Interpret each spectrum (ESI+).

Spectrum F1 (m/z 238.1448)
Main peaks (10-100%): 109.0656 [C7H9O+], 136.1128 [C9H14N+], 148.0767 [C9H10NO+ loss of C4H10O2], 178.1233 [C11H16NO+ loss of C2H4O2], 179.1266. Other peaks (0-10%): 119.0852, 137.0963 [C9H13O+], 137.1156, 149.0824, 150.1274, 238.1443 [C13H20NO3+ precursor].
What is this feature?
C13H20NO3+; most likely C13H19NO3 as [M+H]+. No structure assigned. Estimated probability 0.86. Retention 5.4 min.

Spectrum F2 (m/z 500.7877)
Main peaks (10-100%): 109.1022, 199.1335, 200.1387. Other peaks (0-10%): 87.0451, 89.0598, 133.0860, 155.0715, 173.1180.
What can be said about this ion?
By mass alone: 109.1022 C8H13+, 89.0598 C4H9O2+. No confident formula. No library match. Retention 5.4 min.

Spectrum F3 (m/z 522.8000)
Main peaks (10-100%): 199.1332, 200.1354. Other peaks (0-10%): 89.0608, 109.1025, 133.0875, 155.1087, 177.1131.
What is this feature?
By mass alone: 109.1025 C8H13+. No confident formula. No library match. Retention 5.4 min.

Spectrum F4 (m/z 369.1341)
Main peaks (10-100%): 137.0602 [C8H9O2+], 145.0287 [C9H5O2+], 149.0605 [C9H9O2+], 177.0555 [C10H9O3+], 343.0812. Other peaks (0-10%): 117.0321, 122.0371, 138.0637, 146.0335, 161.0598 [C10H9O2+], 178.0595, 297.0756 [C17H13O5+ loss of C4H8O], 325.0732 [C18H13O6+ loss of C3H8], 328.0599, 344.0916, 358.1049.
Annotation?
Tentatively curcumin, COc1cc(C=CC(=O)CC(=O)C=Cc2ccc(O)c(OC)c2)ccc1O (C21H20O6, [M+H]+). Estimated probability 0.51. Retention 6.1 min.
Structure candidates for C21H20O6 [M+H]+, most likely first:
- curcumin, COc1cc(C=CC(=O)CC(=O)C=Cc2ccc(O)c(OC)c2)ccc1O, p=0.51
- COc1ccc(C=CC(=O)CC(=O)C=Cc2cccc(O)c2OC)cc1O, p=0.23
- 1,7-bis(2-hydroxy-5-methoxyphenyl)hepta-1,6-diene-3,5-dione, COc1ccc(O)c(C=CC(=O)CC(=O)C=Cc2cc(OC)ccc2O)c1, p=0.09
- something else, p=0.17

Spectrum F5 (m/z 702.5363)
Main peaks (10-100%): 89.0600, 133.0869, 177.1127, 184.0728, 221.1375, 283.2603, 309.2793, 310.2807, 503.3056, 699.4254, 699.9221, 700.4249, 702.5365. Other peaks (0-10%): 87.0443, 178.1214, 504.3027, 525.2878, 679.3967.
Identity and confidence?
By mass alone: 89.0600 C4H9O2+, 87.0443 C4H7O2+. Possible markers: 89.0600 (polyethylene glycol unit). No confident formula. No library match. Retention 8.1 min.

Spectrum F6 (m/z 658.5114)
Main peaks (10-100%): 89.0602 [C4H9O2+], 133.0855, 177.1142 [C8H17O4+], 309.2807 [C20H37O2+], 310.2841, 459.2864, 481.2621, 655.3868, 656.3868. Other peaks (0-10%): 221.1393 [C10H21O5+], 257.2264 [C19H29+], 265.2458, 274.2545 [C19H32N+], 569.3242, 635.7206, 636.0479, 641.6013, 655.8826.
Which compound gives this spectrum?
C33H72NO11+; most likely C33H68O11 as [M+NH4]+. No structure assigned. A better scan would help confirm this. Estimated probability 0.85. Retention 8.1 min.
Structure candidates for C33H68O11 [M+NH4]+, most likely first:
- CCCCCCCCCCCC(C)OCCOCCOCCOCCOCCOCCOCCOCCOCCOCCO, p=0.11
- C13-Alcohol-10-ethoxylate, CCCCCCCCCCCCCOCCOCCOCCOCCOCCOCCOCCOCCOCCOCCO, p=0.09
- something else, p=0.80

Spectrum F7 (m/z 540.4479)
Main peaks (10-100%): 89.0611, 133.0859, 177.1122, 264.2713 [C18H34N+], 327.2015 [C14H31O8+]. Other peaks (0-10%): 134.0891, 283.2623.
Which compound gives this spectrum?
Tentatively CCCCCCCCCCCCCCOCCOCCOCCOCCOCCOCCOCCO or a related isomer (C28H58O8, [M+NH4]+). Class: Organooxygen compounds. Estimated probability 0.59. Retention 8.5 min.
Structure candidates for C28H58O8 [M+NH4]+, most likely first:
- CCCCCCCCCCCCCCOCCOCCOCCOCCOCCOCCOCCO, p=0.59
- something else, p=0.41

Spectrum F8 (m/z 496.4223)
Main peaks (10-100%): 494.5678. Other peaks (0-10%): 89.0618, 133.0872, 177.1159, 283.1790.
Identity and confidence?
Ion formula probably C26H58NO7+. A better scan would help confirm this. Some main peaks are unassigned, so the spectrum may be mixed. Retention 8.6 min.

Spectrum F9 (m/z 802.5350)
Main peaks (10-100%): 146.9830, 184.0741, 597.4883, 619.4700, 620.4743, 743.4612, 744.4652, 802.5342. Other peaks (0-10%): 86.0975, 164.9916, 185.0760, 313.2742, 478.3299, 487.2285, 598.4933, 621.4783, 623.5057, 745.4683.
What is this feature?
Neutral losses: C3H9N to 743.4612. By mass alone: 86.0975 C5H12N+. No confident formula. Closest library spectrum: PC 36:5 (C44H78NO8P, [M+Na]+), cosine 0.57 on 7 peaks; too weak to name it. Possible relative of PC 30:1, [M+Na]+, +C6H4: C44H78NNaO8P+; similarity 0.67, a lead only. Retention 8.9 min.

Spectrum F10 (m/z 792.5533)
Main peaks (10-100%): 184.0741 [C5H15NO4P+], 651.5349, 652.5387, 653.5425. Other peaks (0-10%): 185.0775, 267.2681, 341.3073 [C21H41O3+], 354.2783 [C17H41NO4P+], 385.2733 [C18H42O6P+].
What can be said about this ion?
Ion formula C45H79NO8P+; adduct and structure open. Class: Glycerophospholipids. Estimated probability 1.00. Retention 9.9 min.

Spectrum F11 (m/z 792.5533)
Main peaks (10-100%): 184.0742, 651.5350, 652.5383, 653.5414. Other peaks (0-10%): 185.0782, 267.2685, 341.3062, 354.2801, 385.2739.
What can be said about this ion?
Ion formula C45H79NO8P+; adduct and structure open. Retention 10.0 min.

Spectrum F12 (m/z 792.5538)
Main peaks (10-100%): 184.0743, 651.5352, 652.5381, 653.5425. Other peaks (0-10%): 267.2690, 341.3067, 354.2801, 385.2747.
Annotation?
Ion formula C45H79NO8P+; adduct and structure open. Retention 10.0 min.

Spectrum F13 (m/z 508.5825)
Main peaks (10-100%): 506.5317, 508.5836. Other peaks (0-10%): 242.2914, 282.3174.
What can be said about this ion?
Ion formula probably C35H74N+. Retention 10.9 min.

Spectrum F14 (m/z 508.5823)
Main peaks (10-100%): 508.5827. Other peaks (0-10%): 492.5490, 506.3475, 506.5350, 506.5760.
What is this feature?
Ion formula C35H74N+; adduct and structure open. A better scan would help confirm this. Retention 11.0 min.

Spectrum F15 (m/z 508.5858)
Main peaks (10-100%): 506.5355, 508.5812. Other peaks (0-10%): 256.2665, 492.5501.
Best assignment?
Likely inorganic or metal-containing ion. Estimated probability 0.80. Retention 11.1 min.

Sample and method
Source given for the study: food metagenome
Acquired on: maXis
Study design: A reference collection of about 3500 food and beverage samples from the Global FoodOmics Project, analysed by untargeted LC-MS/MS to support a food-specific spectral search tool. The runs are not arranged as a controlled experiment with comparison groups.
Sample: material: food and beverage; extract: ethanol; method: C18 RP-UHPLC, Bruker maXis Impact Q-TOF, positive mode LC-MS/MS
Data set: Global Foodomics dataset 3500
